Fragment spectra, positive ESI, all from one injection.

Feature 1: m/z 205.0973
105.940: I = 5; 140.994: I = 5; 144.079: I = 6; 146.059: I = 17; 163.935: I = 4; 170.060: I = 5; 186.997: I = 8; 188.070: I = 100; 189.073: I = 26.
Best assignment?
Precursor loses NH3 to 188.070. Formula candidates: C11H13N2O2+ (score 0.97, explains 49%). If right, neutral C11H12N2O2, [M+H]+. If C11H13N2O2+: fragment formulas: 188.070 C11H10NO2+, 170.060 C11H8NO+, 146.059 C9H8NO+. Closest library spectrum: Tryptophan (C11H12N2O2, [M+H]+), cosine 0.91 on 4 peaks; too weak to name it. It comes off at 86 s.

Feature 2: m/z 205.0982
118.068: I = 4; 146.059: I = 5 (C9H8NO+); 147.067: I = 3; 159.086: I = 7; 159.994: I = 2; 170.066: I = 3; 181.948: I = 5; 187.130: I = 4; 188.071: I = 100 (C11H10NO2+); 189.073: I = 13; 205.097: I = 27 (C11H13N2O2+ (precursor)).
What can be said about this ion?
C11H13N2O2+; most likely C11H12N2O2 as [M+H]+. No structure assigned. This scan alone may not settle the call. Confidence 0.89. It comes off at 102 s.
Chance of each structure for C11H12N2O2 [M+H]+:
0.33 Tryptophan, NC(Cc1c[nH]c2ccccc12)C(=O)O
0.16 2-(1H-indol-3-ylmethylamino)acetic acid, O=C(O)CNCc1c[nH]c2ccccc12
0.51 none of these

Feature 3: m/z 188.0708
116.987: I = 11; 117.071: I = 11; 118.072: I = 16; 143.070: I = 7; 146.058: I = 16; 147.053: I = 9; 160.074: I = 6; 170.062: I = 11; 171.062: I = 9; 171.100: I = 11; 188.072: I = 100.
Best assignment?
Ion formula probably C11H10NO2+. It comes off at 102 s.

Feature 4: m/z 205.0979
104.045: I = 3; 132.079: I = 4; 144.000: I = 3; 146.059: I = 11 (C9H8NO+); 147.059: I = 5; 179.068: I = 3; 180.993: I = 2; 181.948: I = 4; 187.094: I = 2; 188.069: I = 100 (C11H10NO2+); 189.071: I = 16; 205.095: I = 18 (C11H13N2O2+ (precursor)).
Best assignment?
C11H13N2O2+; most likely C11H12N2O2 as [M+H]+. No structure assigned. This scan alone may not settle the call. Confidence 0.92. It comes off at 103 s.
Chance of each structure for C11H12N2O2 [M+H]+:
0.12 2-(1H-indol-3-ylmethylamino)acetic acid, O=C(O)CNCc1c[nH]c2ccccc12
0.12 Tryptophan, NC(Cc1c[nH]c2ccccc12)C(=O)O
0.07 Isotryptophan, NC(Cc1cc2ccccc2[nH]1)C(=O)O
0.69 none of these

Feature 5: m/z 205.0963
118.066: I = 2; 144.079: I = 3; 146.062: I = 10; 159.092: I = 6 (C10H11N2+); 188.070: I = 100 (C11H10NO2+); 189.073: I = 15; 205.096: I = 23 (C11H13N2O2+ (precursor)).
Identity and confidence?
[M+H]+ of C11H12N2O2; best candidate, uncertain: Tryptophan, NC(Cc1c[nH]c2ccccc12)C(=O)O. This scan alone may not settle the call. Confidence 0.68. It comes off at 107 s.
Chance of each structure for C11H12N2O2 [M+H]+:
0.68 Tryptophan, NC(Cc1c[nH]c2ccccc12)C(=O)O
0.32 none of these

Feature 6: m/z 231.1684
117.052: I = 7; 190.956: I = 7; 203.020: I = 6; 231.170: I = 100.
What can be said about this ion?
Ion formula probably C11H23N2O3+. This scan alone may not settle the call. It comes off at 122 s.

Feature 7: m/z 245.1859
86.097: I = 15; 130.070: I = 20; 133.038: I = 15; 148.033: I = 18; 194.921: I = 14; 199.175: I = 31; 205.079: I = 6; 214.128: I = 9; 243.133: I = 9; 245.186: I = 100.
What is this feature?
Ion formula C12H25N2O3+; adduct and structure open. This scan alone may not settle the call. It comes off at 137 s.

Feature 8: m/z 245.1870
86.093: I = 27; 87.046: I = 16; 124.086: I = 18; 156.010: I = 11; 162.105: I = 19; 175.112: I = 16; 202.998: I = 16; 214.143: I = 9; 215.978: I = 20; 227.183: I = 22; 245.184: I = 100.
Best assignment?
Ion formula C12H25N2O3+; adduct and structure open. This scan alone may not settle the call. It comes off at 146 s.

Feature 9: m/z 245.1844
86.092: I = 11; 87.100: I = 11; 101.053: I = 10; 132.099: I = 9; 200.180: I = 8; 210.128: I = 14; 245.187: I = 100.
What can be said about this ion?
Ion formula C12H25N2O3+; adduct and structure open. This scan alone may not settle the call. It comes off at 147 s.

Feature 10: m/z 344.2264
89.063: I = 7; 133.087: I = 20 (C6H13O3+); 165.088: I = 7; 177.109: I = 5; 183.103: I = 10 (C10H15O3+); 185.078: I = 9; 187.106: I = 18; 191.072: I = 6; 214.112: I = 7; 215.097: I = 9; 217.153: I = 8; 221.130: I = 6; 223.768: I = 2; 229.126: I = 10; 240.858: I = 3; 246.934: I = 5; 247.033: I = 5; 257.000: I = 4; 296.146: I = 4; 302.021: I = 4; 305.094: I = 6; 325.037: I = 7; 327.202: I = 100 (C14H31O8+); 328.210: I = 30; 329.207: I = 6; 330.202: I = 5.
What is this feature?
[M+NH4]+ of C14H30O8, probably heptaethylene glycol, OCCOCCOCCOCCOCCOCCOCCO. Likely class: Organooxygen compounds. This scan alone may not settle the call. Confidence 0.88. It comes off at 149 s.
Chance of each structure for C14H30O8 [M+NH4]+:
0.88 heptaethylene glycol, OCCOCCOCCOCCOCCOCCOCCO
0.12 none of these

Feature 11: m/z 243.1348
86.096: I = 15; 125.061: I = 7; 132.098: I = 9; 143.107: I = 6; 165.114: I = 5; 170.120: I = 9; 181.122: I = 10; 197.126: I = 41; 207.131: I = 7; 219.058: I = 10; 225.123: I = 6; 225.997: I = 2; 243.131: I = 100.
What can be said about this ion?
Precursor loses H2O to 225.123. Small ions: 86.096 C5H12N+. Often a marker: 86.096 (leucine or isoleucine immonium); isomers are possible. It comes off at 153 s.

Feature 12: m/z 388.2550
123.077: I = 7; 133.084: I = 13; 134.088: I = 5; 177.107: I = 24; 207.138: I = 5 (C13H19O2+); 219.034: I = 4; 283.176: I = 6 (C12H27O7+); 304.188: I = 6; 304.973: I = 4; 309.012: I = 4; 309.120: I = 5; 327.199: I = 9 (C14H31O8+); 331.216: I = 4; 337.088: I = 4; 353.215: I = 5 (C16H33O8+); 371.230: I = 100 (C16H35O9+); 372.229: I = 5; 373.227: I = 5; 373.322: I = 4; 388.256: I = 50 (C16H38NO9+ (precursor)).
Identity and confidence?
[M+NH4]+ of C16H34O9, probably Octaethylene glycol, OCCOCCOCCOCCOCCOCCOCCOCCO. Likely class: Organooxygen compounds. This scan alone may not settle the call. Confidence 0.85. It comes off at 157 s.
Chance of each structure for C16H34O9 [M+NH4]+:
0.85 Octaethylene glycol, OCCOCCOCCOCCOCCOCCOCCOCCO
0.15 none of these

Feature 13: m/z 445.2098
121.098: I = 3; 140.070: I = 6; 159.084: I = 6; 169.092: I = 5; 173.126: I = 2; 189.109: I = 3; 193.084: I = 14 (C11H13O3+); 194.091: I = 4; 202.129: I = 5; 217.128: I = 13; 236.126: I = 3; 247.134: I = 22 (C15H19O3+); 263.104: I = 4; 265.143: I = 100 (C15H21O4+); 266.151: I = 9; 267.156: I = 4; 305.245: I = 4; 320.056: I = 5; 339.200: I = 4; 381.208: I = 2; 387.015: I = 3; 397.233: I = 6; 415.244: I = 3; 416.975: I = 5; 442.428: I = 3; 445.205: I = 3 (C21H33O10+ (precursor)).
What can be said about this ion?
C21H33O10+; most likely C21H32O10 as [M+H]+. No structure assigned. This scan alone may not settle the call. Confidence 0.74. It comes off at 162 s.

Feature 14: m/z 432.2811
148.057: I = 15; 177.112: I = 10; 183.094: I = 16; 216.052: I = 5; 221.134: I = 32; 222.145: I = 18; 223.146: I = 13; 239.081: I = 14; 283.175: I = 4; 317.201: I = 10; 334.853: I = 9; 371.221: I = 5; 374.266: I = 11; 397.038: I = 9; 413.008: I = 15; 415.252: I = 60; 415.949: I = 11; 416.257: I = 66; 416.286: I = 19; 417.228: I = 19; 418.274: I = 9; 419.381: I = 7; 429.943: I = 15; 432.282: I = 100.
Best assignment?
Ion formula probably C18H42NO10+. This scan alone may not settle the call. It comes off at 164 s.

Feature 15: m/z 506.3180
89.057: I = 12; 99.038: I = 11; 101.059: I = 8 (C5H9O2+); 133.087: I = 26 (C6H13O3+); 145.081: I = 2; 177.110: I = 14; 207.123: I = 8 (C9H19O5+); 215.133: I = 8; 233.136: I = 8; 240.155: I = 11; 245.981: I = 9; 265.186: I = 3; 291.125: I = 8; 336.771: I = 6; 339.204: I = 6; 344.976: I = 5; 350.027: I = 4; 462.099: I = 8; 465.503: I = 4; 473.239: I = 3; 489.290: I = 100 (C21H45O12+); 490.293: I = 21; 491.680: I = 3; 506.315: I = 28 (C21H48NO12+ (precursor)).
What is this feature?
C21H48NO12+; most likely C21H44O12 as [M+NH4]+. No structure assigned. This scan alone may not settle the call. Confidence 0.90. It comes off at 164 s.
Chance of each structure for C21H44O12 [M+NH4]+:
0.05 OCCOCCOCCOCCOCCOCC(O)COCCOCCOCCOCCO (in silico)
0.05 OCCOCCOCCOCCOCCOCCOCC(O)COCCOCCOCCO (in silico)
0.90 none of these

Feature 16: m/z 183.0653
95.051: I = 19; 119.085: I = 16; 123.043: I = 66 (C7H7O2+); 125.049: I = 14; 140.043: I = 13; 155.070: I = 23 (C8H11O3+); 159.970: I = 16; 183.066: I = 100 (C9H11O4+ (precursor)).
What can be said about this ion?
[M+H]+ of C9H10O4; best candidate, uncertain: Syringaldehyde, COc1cc(C=O)cc(OC)c1O. Likely class: Phenols. Confidence 0.68. It comes off at 170 s.
Chance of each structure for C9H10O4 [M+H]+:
0.68 Syringaldehyde, COc1cc(C=O)cc(OC)c1O
0.32 none of these

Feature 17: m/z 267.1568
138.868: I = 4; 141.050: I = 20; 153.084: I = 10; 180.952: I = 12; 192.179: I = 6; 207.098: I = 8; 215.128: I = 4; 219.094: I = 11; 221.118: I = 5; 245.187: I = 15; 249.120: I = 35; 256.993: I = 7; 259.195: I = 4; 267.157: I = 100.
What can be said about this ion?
Ion formula probably C13H24NaO4+. This scan alone may not settle the call. It comes off at 171 s.

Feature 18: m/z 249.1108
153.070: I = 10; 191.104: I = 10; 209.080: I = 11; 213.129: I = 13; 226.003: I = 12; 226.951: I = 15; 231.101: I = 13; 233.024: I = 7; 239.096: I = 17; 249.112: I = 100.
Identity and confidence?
Ion formula C14H17O4+; adduct and structure open. This scan alone may not settle the call. It comes off at 174 s.

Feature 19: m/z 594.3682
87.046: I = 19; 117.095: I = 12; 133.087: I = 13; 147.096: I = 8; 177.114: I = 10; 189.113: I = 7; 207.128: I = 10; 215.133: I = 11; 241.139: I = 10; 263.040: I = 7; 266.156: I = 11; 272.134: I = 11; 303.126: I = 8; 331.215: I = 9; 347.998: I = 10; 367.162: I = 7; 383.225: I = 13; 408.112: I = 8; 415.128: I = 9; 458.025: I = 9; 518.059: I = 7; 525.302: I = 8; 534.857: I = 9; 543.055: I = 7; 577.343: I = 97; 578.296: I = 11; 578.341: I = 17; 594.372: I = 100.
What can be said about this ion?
Precursor loses NH3 to 577.343. It comes off at 175 s.

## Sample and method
Source: Homo sapiens
Instrument: maXis
Preparation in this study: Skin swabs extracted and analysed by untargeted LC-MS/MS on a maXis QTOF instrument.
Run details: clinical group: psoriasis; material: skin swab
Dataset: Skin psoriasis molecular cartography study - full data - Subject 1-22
